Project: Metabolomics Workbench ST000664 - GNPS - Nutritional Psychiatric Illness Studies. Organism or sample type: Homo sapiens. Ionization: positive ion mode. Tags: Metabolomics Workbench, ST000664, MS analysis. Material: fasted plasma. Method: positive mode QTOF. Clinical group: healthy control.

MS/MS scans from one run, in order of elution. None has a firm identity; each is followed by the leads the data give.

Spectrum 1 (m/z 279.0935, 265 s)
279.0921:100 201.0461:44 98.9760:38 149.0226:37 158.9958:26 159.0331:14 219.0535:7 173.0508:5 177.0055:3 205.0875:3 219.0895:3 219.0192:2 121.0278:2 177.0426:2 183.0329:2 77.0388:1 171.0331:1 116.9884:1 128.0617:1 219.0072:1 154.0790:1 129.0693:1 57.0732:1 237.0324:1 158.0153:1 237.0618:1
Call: Triphenylphosphine oxide, O=P(c1ccccc1)(c1ccccc1)c1ccccc1 or a close isomer (C18H15OP, [M+H]+).

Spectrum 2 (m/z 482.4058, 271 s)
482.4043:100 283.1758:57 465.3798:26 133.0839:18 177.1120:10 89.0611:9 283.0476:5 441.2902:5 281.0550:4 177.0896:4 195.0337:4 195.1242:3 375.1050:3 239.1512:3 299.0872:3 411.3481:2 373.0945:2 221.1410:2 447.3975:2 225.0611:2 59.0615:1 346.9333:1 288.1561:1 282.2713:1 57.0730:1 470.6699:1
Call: Ion C25H56NO7+, likely [M+NH4]+ of C25H52O7; structure open. A better scan would help confirm this. Estimated probability 0.77.
Structure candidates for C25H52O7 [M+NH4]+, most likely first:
- CCCCCCCCCCCCCOCCOCCOCCOCCOCCOCCO, p=0.18
- CCCCCCCCCCCC(C)OCCOCCOCCOCCOCCOCCO (in silico), p=0.07
- not listed, p=0.75

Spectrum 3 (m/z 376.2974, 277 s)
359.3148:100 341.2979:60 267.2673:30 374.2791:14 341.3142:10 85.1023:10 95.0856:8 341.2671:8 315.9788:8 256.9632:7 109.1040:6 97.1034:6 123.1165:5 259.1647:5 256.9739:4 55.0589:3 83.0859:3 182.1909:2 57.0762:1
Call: Small ions: 95.0856 C7H11+, 85.1023 C6H13+. No formula scored well. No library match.

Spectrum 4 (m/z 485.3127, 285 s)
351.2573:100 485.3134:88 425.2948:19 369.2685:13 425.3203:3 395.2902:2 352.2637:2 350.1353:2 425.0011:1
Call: Neutral losses: C2H4O2 to 425.2948. Candidate ion formulas, none certain: C32H41N2O2+ (score 0.09, explains 85%). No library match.

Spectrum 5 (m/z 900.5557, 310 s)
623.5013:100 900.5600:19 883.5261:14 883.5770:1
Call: Ion C47H83NO13P+, likely [M+NH4]+ of C47H79O13P; structure open. Estimated probability 0.82.

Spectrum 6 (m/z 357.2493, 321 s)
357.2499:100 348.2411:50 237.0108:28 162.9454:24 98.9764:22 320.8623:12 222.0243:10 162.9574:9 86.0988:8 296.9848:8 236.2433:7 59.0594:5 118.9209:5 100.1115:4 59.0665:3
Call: Small ions: 100.1115 C6H14N+, 59.0594 C2H7N2+. No formula scored well. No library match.

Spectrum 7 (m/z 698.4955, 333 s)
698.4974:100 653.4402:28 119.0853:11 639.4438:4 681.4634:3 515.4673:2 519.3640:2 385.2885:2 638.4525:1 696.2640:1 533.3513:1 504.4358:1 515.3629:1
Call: Neutral losses: C2H7N to 653.4402. Small ions: 119.0853 C9H11+. No formula scored well. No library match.

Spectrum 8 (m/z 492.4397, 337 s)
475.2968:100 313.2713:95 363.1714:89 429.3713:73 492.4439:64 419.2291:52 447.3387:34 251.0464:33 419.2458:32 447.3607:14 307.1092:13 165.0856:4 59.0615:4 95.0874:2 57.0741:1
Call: Best ion formula, uncertain: C31H58NO3+. Some main peaks are unassigned, so the spectrum may be mixed.

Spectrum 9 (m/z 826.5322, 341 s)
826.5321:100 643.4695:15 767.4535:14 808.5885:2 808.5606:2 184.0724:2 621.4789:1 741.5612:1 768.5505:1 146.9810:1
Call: Ion C46H78NNaO8P+, likely [M+Na]+ of C46H78NO8P; structure open.

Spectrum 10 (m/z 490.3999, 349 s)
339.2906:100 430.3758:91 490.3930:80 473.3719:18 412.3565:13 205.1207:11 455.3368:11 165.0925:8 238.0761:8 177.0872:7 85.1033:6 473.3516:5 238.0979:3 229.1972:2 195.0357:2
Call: Neutral losses: C6H6 to 412.3565. Small ions: 165.0925 C10H13O2+. No formula scored well. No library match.

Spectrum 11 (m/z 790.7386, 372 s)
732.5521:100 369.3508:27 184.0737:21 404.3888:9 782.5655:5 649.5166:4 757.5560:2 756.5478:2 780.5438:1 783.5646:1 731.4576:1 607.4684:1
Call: Best ion formula, uncertain: C54H96NO2+. Some main peaks are unassigned, so the spectrum may be mixed.

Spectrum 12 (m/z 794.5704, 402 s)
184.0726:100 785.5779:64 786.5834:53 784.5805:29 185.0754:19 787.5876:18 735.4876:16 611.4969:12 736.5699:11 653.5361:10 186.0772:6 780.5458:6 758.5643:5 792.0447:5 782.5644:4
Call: Ion formula C45H81NO8P+; adduct and structure open.

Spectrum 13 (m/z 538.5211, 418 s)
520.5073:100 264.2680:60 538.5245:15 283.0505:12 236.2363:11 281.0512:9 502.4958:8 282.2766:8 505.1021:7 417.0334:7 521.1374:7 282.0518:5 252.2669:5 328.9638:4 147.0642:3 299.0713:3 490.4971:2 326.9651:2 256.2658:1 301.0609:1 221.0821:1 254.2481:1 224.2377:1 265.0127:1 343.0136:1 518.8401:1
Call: A weak lead: Cer 34:1;O2, C34H67NO3, [M+H]+. Estimated probability 0.61.

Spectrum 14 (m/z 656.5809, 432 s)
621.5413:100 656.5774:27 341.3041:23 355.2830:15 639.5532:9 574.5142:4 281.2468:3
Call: Ion formula C39H78NO6+; adduct and structure open.

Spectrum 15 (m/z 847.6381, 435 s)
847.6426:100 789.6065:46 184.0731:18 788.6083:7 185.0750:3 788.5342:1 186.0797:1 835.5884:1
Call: A weak lead: PC O-42:7, C50H88NO7P, [M+H]+. What was isolated is the M+1 isotope of that ion. Estimated probability 0.59.

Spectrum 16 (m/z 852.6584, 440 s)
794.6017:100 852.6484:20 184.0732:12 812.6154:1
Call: Best ion formula, uncertain: C50H93NO7P+. What was isolated is the M+2 isotope of that ion.

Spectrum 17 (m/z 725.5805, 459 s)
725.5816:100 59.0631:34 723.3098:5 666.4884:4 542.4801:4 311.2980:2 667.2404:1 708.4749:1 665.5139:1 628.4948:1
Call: Best ion formula, uncertain: C45H77N2O5+. Another ion of the same compound would help confirm this.

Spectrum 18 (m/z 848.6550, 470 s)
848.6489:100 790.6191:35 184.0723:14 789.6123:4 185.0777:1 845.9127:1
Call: Best ion formula, uncertain: C50H91NO7P+. A better scan would help confirm this.

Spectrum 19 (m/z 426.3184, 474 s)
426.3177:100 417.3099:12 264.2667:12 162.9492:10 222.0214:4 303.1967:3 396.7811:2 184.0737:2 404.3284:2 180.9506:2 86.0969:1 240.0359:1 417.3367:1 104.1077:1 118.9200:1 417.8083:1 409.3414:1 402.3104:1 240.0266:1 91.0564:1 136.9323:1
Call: Neutral losses: C6H10O5 to 264.2667. Small ions: 104.1077 C5H14NO+, 86.0969 C5H12N+. No formula scored well. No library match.
